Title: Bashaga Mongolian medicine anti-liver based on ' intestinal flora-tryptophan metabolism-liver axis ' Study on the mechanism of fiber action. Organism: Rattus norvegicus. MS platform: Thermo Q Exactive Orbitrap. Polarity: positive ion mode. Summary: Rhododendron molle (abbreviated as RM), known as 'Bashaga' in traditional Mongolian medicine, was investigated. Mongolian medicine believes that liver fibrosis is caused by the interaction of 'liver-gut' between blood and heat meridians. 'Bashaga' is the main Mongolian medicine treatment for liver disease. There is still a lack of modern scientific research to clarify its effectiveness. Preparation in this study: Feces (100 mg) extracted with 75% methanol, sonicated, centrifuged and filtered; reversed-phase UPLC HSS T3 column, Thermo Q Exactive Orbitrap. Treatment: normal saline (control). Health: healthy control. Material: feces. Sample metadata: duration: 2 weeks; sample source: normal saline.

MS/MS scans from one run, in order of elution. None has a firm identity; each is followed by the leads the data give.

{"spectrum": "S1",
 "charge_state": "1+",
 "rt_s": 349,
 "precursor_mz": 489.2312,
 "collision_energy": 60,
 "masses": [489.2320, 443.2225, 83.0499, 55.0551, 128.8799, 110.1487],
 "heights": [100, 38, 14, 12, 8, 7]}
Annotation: By mass alone: 83.0499 C5H7O+, 55.0551 C4H7+.

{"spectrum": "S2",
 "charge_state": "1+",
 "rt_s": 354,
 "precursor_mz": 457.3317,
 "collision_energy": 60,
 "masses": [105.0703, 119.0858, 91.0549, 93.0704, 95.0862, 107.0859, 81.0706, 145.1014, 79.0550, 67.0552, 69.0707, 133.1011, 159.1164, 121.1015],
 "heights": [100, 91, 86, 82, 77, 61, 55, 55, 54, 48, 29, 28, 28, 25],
 "annotation": ["C8H9+", "C9H11+", "C7H7+", "C7H9+", "C7H11+", "C8H11+", "C6H9+", "C11H13+", "C6H7+", "C5H7+", "C5H9+", "C10H13+", "", "C9H13+"]}
Annotation: Ion C29H45O4+, likely [M+H]+ of C29H44O4; structure open.
Candidates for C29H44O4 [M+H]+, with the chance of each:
- 30-Norhederagenin, C=C1CCC2(C(=O)O)CCC3(C)C(=CCC4C5(C)CCC(O)C(C)(CO)C5CCC43C)C2C1: 0.09
- CC1=C2C3=CCC4C5(C)CC(O)C(O)C(C)C5CCC4(C)C3(C)CCC2(C(=O)O)CCC1C: 0.04
- none of these: 0.87

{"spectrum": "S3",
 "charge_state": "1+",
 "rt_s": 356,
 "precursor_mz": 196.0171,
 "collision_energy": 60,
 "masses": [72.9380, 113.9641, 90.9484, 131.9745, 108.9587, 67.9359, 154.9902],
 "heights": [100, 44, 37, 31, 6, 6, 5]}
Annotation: Reads as inorganic or metal-containing ion.

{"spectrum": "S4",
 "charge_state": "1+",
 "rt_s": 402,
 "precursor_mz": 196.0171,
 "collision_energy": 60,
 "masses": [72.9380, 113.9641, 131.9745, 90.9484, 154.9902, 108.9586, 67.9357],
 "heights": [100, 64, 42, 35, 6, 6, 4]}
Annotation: Reads as inorganic or metal-containing ion.

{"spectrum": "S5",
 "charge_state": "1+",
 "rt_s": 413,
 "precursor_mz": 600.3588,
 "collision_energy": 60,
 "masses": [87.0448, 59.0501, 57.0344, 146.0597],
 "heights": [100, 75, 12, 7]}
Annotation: Candidate ion formulas, none certain: C27H54NO13+ (81% of fragment height). The first would be C27H50O13 as [M+NH4]+. Assuming C27H54NO13+: assigned ions: 87.0448 C4H7O2+, 59.0501 C3H7O+, 57.0344 C3H5O+.

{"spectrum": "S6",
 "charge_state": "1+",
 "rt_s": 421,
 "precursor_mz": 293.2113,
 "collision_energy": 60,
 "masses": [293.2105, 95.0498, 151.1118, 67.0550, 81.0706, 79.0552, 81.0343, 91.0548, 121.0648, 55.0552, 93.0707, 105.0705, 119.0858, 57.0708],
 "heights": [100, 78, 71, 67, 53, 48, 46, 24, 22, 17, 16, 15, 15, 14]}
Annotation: By mass alone: 119.0858 C9H11+, 105.0705 C8H9+, 95.0498 C6H7O+, 93.0707 C7H9+, 91.0548 C7H7+, 81.0706 C6H9+, 81.0343 C5H5O+, 79.0552 C6H7+, 67.0550 C5H7+. Commonly read as 91.0548 (benzyl or tropylium), though other structures fit.

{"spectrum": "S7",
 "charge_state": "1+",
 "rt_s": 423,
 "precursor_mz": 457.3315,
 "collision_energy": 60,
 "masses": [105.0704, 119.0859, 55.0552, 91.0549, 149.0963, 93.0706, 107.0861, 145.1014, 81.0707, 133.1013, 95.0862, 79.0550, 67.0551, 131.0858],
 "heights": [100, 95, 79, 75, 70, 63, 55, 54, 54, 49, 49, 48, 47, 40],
 "annotation": ["C8H9+", "C9H11+", "C4H7+", "C7H7+", "C10H13O+", "C7H9+", "C8H11+", "C11H13+", "C6H9+", "C10H13+", "C7H11+", "C6H7+", "C5H7+", "C10H11+"]}
Annotation: Ion C29H45O4+, likely [M+H]+ of C29H44O4; structure open.
Candidates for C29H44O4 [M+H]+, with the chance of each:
- 30-Norhederagenin, C=C1CCC2(C(=O)O)CCC3(C)C(=CCC4C5(C)CCC(O)C(C)(CO)C5CCC43C)C2C1: 0.09
- CC1=C2C3=CCC4C5(C)CC(O)C(O)C(C)C5CCC4(C)C3(C)CCC2(C(=O)O)CCC1C: 0.04
- none of these: 0.87

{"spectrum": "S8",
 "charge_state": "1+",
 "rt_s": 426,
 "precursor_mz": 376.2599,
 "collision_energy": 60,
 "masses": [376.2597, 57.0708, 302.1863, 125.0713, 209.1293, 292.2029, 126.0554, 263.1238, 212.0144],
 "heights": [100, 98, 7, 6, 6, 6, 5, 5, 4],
 "annotation": ["C21H34N3O3+ (precursor)", "C4H9+", "", "C6H9N2O+", "C11H17N2O2+", "C16H26N3O2+ loss of C5H8O", "C6H8NO2+", "", ""]}
Annotation: Tentatively CC(C)(C)C(=O)Nc1cc(NC(=O)C(C)(C)C)cc(NC(=O)C(C)(C)C)c1 or a related isomer (C21H33N3O3, [M+H]+).
Candidates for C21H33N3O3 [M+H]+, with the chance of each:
- CC(C)(C)C(=O)Nc1cc(NC(=O)C(C)(C)C)cc(NC(=O)C(C)(C)C)c1: 0.38
- CC(C)CC(=O)Nc1cc(NC(=O)C(C)(C)C)cc(NC(=O)C(C)(C)C)c1: 0.07
- CC(C)(C)C(=O)Nc1cccc(NC(=O)C(C)(C)C)c1NC(=O)C(C)(C)C: 0.03
- CC(C)(C)C(=O)Nc1ccc(NC(=O)C(C)(C)C)c(NC(=O)C(C)(C)C)c1: 0.03
- none of these: 0.49

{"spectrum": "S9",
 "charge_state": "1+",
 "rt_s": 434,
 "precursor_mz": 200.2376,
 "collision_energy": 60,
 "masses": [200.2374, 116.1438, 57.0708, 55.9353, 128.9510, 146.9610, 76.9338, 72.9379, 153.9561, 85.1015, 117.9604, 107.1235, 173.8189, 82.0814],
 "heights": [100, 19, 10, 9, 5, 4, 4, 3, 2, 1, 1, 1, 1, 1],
 "annotation": ["C13H30N+ (precursor)", "C7H18N+ loss of C6H12", "C4H9+", "", "", "", "", "", "", "C6H13+", "", "", "", ""]}
Annotation: Ion formula C13H30N+; adduct and structure open. A better scan would help confirm this.

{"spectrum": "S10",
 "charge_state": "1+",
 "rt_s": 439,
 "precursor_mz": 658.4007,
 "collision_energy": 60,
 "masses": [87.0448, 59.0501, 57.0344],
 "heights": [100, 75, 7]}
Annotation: By mass alone: 87.0448 C4H7O2+, 57.0344 C3H5O+.

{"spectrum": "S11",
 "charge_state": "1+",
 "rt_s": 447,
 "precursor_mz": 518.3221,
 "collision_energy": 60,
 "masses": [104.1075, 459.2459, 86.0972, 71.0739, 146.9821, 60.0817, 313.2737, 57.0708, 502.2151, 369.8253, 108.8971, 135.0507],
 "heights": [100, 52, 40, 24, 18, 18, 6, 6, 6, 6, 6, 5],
 "annotation": ["C5H14NO+", "", "C5H12N+", "", "C2H5NaO4P+", "C3H10N+", "", "C4H9+", "", "", "", ""]}
Annotation: Likely the lipid LPC 16:0 (C24H50NO7P, [M+Na]+).

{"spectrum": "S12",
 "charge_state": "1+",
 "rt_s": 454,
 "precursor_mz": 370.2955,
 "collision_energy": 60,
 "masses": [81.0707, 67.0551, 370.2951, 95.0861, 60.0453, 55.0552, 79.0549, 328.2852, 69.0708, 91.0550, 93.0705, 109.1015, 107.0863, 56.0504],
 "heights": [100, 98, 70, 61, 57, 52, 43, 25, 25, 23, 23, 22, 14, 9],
 "annotation": ["C6H9+", "C5H7+", "C21H40NO4+ (precursor)", "C7H11+", "C2H6NO+", "C4H7+", "C6H7+", "C19H38NO3+ loss of C2H2O", "C5H9+", "C7H7+", "C7H9+", "C8H13+", "C8H11+", "C3H6N+"]}
Annotation: Tentative composition C21H40NO4+.

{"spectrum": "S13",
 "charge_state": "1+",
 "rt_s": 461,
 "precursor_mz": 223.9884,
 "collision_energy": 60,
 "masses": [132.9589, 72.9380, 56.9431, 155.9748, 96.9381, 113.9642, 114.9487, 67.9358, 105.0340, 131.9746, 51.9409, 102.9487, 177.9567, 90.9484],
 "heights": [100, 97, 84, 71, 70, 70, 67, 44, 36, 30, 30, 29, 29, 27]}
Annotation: Reads as inorganic or metal-containing ion.

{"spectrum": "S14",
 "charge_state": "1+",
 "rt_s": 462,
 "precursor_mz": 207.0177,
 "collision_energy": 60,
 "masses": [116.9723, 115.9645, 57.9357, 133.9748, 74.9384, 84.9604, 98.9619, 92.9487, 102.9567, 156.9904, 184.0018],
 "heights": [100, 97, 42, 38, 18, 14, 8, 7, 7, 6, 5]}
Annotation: Reads as inorganic or metal-containing ion.

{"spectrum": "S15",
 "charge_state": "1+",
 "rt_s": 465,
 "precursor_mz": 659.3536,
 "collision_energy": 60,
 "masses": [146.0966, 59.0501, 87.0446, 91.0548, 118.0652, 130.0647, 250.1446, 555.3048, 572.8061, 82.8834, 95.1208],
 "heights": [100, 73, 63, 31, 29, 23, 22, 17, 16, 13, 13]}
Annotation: By mass alone: 118.0652 C8H8N+, 91.0548 C7H7+, 87.0446 C4H7O2+, 59.0501 C3H7O+. Commonly read as 91.0548 (benzyl or tropylium), though other structures fit.

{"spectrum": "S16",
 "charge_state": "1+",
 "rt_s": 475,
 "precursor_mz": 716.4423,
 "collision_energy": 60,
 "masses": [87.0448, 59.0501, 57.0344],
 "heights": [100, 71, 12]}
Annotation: Candidate ion formulas, none certain: C33H66NO15+ (74% of fragment height). By mass alone: 87.0448 C4H7O2+, 59.0501 C3H7O+, 57.0344 C3H5O+.

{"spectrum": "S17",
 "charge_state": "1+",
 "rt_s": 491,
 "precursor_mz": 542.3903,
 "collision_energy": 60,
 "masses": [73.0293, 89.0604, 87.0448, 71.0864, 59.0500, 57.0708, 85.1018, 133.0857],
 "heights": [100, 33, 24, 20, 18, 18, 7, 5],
 "annotation": ["C3H5O2+", "C4H9O2+", "C4H7O2+", "C5H11+", "C3H7O+", "C4H9+", "C6H13+", "C6H13O3+"]}
Annotation: Tentative composition C26H56NO10+. The call may need more than this one scan.
Candidates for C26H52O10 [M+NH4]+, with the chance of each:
- CC(=O)OCC(C)OCC(C)OCC(C)OCC(C)OCC(C)OCC(C)OCC(C)OCC(C)O (in silico): 0.09
- CC(=O)OCCCOCCCOCCCOCCCOCCCOCCCOCCCOCCCO: 0.05
- none of these: 0.86

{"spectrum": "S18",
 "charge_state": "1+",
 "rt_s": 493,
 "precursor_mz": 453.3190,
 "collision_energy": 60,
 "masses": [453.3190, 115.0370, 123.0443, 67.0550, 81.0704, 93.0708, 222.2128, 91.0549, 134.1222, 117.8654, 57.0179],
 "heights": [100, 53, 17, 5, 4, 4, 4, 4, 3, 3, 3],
 "annotation": ["C24H46NaO6+ (precursor)", "C3H8NaO3+", "C7H7O2+", "C5H7+", "C6H9+", "C7H9+", "", "C7H7+", "", "", ""]}
Annotation: Ion C24H46NaO6+, likely [M+Na]+ of C24H46O6; structure open.

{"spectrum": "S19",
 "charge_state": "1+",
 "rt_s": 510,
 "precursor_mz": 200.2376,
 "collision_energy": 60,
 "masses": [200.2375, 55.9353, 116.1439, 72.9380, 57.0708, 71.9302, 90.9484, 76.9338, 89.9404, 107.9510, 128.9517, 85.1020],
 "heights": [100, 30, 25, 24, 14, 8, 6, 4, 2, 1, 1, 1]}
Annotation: Ion formula C13H30N+; adduct and structure open. A better scan would help confirm this.

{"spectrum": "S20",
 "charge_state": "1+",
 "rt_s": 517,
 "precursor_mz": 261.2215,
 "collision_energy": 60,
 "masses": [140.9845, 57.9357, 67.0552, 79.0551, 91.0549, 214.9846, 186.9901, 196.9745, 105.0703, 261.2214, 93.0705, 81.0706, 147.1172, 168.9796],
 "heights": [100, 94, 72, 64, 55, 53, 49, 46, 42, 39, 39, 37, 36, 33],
 "annotation": ["", "", "C5H7+", "C6H7+", "C7H7+", "", "", "", "C8H9+", "C18H29O+ (precursor)", "C7H9+", "C6H9+", "C11H15+", ""]}
Annotation: Tentative composition C18H29O+.

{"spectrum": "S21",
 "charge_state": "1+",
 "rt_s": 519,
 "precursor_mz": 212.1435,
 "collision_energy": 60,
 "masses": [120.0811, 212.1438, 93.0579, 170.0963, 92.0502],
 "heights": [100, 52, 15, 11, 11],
 "annotation": ["C8H10N+ loss of C7H8", "C15H18N+ (precursor)", "C6H7N+•", "", "C6H6N+"]}
Annotation: [M+H]+ of C15H17N; best candidate, uncertain: N-phenyl-4-propan-2-ylaniline, CC(C)c1ccc(Nc2ccccc2)cc1. Likely class: Benzene and substituted derivatives.
Candidates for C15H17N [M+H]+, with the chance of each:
- N-phenyl-4-propan-2-ylaniline, CC(C)c1ccc(Nc2ccccc2)cc1: 0.66
- none of these: 0.34

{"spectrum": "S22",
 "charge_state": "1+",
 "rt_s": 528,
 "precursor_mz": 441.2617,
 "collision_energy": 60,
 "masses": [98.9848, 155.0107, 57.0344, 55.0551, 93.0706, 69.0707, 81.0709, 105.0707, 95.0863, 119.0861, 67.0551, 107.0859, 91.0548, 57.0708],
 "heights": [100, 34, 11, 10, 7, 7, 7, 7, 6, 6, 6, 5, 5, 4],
 "annotation": ["H4O4P+", "C3H8O5P+", "C3H5O+", "C4H7+", "C7H9+", "C5H9+", "C6H9+", "C8H9+", "C7H11+", "C9H11+", "C5H7+", "C8H11+", "C7H7+", "C4H9+"]}
Annotation: Likely the lipid LPG O-14:1 (C20H41O8P, [M+H]+).

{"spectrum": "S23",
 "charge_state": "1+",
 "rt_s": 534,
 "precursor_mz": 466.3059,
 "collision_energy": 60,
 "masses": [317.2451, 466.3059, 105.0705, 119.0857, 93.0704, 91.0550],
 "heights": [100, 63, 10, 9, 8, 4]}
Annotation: By mass alone: 119.0857 C9H11+, 105.0705 C8H9+, 93.0704 C7H9+.

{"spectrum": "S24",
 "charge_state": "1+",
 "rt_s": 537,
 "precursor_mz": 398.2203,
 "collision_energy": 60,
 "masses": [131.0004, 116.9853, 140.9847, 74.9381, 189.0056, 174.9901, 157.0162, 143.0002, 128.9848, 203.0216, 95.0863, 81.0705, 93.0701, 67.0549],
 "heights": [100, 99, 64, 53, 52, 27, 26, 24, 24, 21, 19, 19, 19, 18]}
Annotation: By mass alone: 95.0863 C7H11+, 93.0701 C7H9+, 81.0705 C6H9+, 67.0549 C5H7+.

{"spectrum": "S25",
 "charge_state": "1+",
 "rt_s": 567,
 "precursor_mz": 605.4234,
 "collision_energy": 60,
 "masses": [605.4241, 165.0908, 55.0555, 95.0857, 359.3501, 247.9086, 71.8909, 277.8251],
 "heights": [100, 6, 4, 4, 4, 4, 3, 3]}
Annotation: Ion formula C30H62NaO10+; adduct and structure open. Another ion of the same compound would help confirm this.

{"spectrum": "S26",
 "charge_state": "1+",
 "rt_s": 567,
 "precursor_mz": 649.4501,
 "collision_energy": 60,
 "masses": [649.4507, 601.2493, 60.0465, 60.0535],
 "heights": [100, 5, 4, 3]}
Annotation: Ion formula C32H66NaO11+; adduct and structure open. Another ion of the same compound would help confirm this.

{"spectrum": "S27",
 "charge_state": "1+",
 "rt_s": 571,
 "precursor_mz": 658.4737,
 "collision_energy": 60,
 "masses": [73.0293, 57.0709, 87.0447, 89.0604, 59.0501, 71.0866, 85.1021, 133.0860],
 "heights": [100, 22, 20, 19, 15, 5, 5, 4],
 "annotation": ["C3H5O2+", "C4H9+", "C4H7O2+", "C4H9O2+", "C3H7O+", "C5H11+", "C6H13+", "C6H13O3+"]}
Annotation: Tentative composition C32H68NO12+. The call may need more than this one scan.
Candidates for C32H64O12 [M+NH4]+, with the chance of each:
- CCCCCCCCCCCCOCCOCCOCCOCCOCCOCCOCCOCCOCCOCC(=O)O: 0.06
- CCCCCCCCOCCOCCOCCOCCOCCOCCOCCOCCOCCOCC(=O)OC(C)(C)C: 0.05
- none of these: 0.89

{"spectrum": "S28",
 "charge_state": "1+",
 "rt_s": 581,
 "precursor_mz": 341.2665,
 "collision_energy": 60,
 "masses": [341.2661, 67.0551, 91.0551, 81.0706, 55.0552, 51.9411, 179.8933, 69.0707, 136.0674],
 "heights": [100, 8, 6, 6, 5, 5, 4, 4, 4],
 "annotation": ["C18H38NaO4+ (precursor)", "C5H7+", "C7H7+", "C6H9+", "C4H7+", "", "", "C5H9+", ""]}
Annotation: Likely Triethylene Glycol Monododecyl Ether, CCCCCCCCCCCCOCCOCCOCCO or a close isomer (C18H38O4, [M+Na]+). Likely class: Organooxygen compounds. Another ion of the same compound would help confirm this.

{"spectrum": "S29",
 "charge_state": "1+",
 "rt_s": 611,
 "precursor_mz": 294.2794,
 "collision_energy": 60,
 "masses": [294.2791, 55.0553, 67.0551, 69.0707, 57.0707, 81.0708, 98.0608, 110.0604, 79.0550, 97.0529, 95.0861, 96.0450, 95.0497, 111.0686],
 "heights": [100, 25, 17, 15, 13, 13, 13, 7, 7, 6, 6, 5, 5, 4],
 "annotation": ["C19H36NO+ (precursor)", "C4H7+", "C5H7+", "C5H9+", "C4H9+", "C6H9+", "C5H8NO+", "C6H8NO+", "C6H7+", "", "C7H11+", "C5H6NO+", "C6H7O+", ""]}
Annotation: Ion C19H36NO+, likely [M+H]+ of C19H35NO; structure open.
